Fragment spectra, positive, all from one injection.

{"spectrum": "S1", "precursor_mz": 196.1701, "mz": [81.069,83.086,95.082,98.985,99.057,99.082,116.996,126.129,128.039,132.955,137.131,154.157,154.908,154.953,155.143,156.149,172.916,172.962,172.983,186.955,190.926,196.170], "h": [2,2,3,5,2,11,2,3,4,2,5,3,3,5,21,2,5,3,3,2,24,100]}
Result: Composition C12H22NO+; not identified further. A better scan would help confirm this. RT 11.1 min.

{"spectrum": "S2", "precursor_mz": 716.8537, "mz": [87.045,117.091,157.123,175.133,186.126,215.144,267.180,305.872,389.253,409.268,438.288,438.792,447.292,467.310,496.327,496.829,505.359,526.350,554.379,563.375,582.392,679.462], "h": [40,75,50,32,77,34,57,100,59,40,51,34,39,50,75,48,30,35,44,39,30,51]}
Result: Fragments with one fitting formula: 117.091 C6H13O2+, 87.045 C4H7O2+. RT 10.8 min.

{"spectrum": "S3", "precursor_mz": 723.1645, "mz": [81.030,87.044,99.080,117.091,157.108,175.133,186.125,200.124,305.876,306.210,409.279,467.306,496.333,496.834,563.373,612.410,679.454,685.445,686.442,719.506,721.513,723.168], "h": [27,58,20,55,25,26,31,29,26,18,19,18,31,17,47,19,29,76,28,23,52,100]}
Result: Fragments with one fitting formula: 157.108 C6H13N4O+, 117.091 C6H13O2+, 99.080 C6H11O+, 87.044 C4H7O2+. RT 10.7 min.

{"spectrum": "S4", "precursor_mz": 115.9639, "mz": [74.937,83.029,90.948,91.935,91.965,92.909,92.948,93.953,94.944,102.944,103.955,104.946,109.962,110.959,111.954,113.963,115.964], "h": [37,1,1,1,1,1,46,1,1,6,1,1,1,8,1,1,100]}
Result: Likely inorganic or metal-containing ion. RT 11.1 min.

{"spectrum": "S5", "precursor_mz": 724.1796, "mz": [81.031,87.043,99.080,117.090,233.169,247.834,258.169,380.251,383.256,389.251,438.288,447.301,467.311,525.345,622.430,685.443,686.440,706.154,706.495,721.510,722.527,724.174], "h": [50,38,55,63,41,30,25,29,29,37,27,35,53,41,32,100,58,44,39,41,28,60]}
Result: Fragments with one fitting formula: 99.080 C6H11O+, 87.043 C4H7O2+. RT 10.7 min.

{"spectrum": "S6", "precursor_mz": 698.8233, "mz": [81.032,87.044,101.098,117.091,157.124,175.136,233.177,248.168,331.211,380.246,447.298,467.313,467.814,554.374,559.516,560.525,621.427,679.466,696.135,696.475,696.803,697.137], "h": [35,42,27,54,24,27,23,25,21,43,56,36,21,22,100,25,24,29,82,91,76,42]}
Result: Fragments with one fitting formula: 117.091 C6H13O2+, 87.044 C4H7O2+. RT 10.5 min.

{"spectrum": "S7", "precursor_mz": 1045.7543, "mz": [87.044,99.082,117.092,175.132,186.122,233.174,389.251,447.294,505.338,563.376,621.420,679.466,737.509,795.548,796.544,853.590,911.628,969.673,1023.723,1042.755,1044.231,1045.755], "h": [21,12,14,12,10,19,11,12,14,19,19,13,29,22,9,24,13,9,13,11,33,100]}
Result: Fragments with one fitting formula: 87.044 C4H7O2+. RT 10.5 min.

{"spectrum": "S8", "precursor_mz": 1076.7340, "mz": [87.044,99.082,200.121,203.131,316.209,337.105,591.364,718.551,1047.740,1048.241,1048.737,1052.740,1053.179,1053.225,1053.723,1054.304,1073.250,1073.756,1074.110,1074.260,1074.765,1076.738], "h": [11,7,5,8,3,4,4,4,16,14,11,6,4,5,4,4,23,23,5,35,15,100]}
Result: Losses from the precursor: CO to 1048.737. Fragments with one fitting formula: 87.044 C4H7O2+. RT 10.7 min.

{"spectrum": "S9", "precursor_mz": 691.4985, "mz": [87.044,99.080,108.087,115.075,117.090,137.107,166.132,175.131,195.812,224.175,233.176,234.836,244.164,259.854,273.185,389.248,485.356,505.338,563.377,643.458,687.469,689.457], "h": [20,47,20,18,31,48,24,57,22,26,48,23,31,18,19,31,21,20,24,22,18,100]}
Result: Fragments with one fitting formula: 137.107 C8H13N2+, 115.075 C6H11O2+, 99.080 C6H11O+, 87.044 C4H7O2+. RT 10.6 min.

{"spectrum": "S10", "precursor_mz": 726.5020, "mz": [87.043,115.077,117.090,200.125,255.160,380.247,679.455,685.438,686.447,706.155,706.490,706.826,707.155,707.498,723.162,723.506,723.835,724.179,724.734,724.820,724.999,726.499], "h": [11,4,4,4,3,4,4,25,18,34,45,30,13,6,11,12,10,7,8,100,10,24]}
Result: Best ion formula, uncertain: C38H74NNaO8P+. Another ion of the same compound would help confirm this. RT 10.7 min.

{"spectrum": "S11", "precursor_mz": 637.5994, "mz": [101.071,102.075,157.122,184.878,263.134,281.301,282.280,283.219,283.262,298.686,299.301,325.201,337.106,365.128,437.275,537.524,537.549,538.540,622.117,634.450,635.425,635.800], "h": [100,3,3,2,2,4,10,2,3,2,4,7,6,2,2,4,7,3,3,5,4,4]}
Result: Likely inorganic or metal-containing ion. A better scan would help confirm this. RT 10.5 min.

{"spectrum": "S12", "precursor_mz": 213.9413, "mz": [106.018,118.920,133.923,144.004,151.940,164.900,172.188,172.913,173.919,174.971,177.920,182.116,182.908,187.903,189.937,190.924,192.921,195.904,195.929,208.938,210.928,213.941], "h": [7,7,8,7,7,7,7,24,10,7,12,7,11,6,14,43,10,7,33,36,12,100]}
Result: Likely inorganic or metal-containing ion. RT 11.1 min.

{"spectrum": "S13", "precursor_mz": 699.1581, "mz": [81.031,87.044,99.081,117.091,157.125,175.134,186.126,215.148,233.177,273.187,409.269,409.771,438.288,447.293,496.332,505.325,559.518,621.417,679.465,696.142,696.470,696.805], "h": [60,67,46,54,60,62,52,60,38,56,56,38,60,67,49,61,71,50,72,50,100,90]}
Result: Fragments with one fitting formula: 117.091 C6H13O2+, 99.081 C6H11O+, 87.044 C4H7O2+. RT 10.5 min.

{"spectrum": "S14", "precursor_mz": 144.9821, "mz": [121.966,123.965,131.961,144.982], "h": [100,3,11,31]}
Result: Likely inorganic or metal-containing ion. RT 11.0 min.

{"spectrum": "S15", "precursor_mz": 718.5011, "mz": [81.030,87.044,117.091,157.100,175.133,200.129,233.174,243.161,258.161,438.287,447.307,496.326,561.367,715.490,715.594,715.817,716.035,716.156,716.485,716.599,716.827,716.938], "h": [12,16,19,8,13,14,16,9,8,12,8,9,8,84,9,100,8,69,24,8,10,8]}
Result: Fragments with one fitting formula: 157.100 C12H13+, 117.091 C6H13O2+, 87.044 C4H7O2+. RT 10.7 min.

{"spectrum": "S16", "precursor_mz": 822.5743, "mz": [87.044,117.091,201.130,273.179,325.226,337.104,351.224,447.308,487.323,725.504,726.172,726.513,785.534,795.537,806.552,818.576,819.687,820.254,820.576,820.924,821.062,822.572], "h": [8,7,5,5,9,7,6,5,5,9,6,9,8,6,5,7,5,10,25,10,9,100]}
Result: Fragments with one fitting formula: 117.091 C6H13O2+, 87.044 C4H7O2+. RT 10.8 min.

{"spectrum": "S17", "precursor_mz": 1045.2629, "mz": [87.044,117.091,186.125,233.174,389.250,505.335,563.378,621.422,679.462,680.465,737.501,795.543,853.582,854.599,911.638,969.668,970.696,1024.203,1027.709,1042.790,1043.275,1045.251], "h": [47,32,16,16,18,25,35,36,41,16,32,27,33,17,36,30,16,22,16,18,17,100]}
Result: Fragments with one fitting formula: 117.091 C6H13O2+, 87.044 C4H7O2+. RT 10.5 min.

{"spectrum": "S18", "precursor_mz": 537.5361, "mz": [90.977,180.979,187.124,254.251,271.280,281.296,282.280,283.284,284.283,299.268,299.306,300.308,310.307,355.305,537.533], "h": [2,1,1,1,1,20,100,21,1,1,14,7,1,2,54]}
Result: Composition C34H69N2O2+; not identified further. A better scan would help confirm this. RT 10.4 min.

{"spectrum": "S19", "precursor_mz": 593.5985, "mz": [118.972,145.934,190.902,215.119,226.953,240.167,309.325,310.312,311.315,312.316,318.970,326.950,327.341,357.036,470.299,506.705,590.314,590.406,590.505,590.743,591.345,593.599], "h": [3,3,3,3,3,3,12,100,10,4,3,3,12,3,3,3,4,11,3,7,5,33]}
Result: C38H77N2O2+; most likely C38H76N2O2 as [M+H]+. No structure assigned. RT 10.8 min.

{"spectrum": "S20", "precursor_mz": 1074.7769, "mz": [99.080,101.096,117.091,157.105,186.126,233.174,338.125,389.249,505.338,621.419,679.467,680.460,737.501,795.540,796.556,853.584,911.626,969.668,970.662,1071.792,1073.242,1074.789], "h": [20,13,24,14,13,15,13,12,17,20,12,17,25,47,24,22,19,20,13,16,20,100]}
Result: Fragments with one fitting formula: 117.091 C6H13O2+, 101.096 C6H13O+, 99.080 C6H11O+. RT 10.9 min.

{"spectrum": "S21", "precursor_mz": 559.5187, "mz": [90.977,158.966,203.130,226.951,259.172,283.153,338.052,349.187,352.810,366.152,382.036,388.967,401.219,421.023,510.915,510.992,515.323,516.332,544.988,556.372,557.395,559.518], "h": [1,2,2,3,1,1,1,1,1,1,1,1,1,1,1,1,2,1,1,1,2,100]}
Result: Best ion formula, uncertain: C34H68N2NaO2+. Another ion of the same compound would help confirm this. RT 10.4 min.

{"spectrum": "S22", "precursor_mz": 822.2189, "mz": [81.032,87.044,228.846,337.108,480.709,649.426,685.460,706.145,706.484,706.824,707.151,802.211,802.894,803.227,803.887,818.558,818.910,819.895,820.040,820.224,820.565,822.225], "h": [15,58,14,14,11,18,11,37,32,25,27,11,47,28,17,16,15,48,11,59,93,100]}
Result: Losses from the precursor: HF to 802.211. Fragments with one fitting formula: 87.044 C4H7O2+. RT 10.6 min.

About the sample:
Organism or sample type: Homo sapiens
Acquired on: maXis
Preparation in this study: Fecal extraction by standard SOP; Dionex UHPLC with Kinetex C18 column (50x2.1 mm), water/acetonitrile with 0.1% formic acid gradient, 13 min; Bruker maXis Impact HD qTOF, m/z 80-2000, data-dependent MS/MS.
Material: feces
Data set: Danone fermentation study
Repository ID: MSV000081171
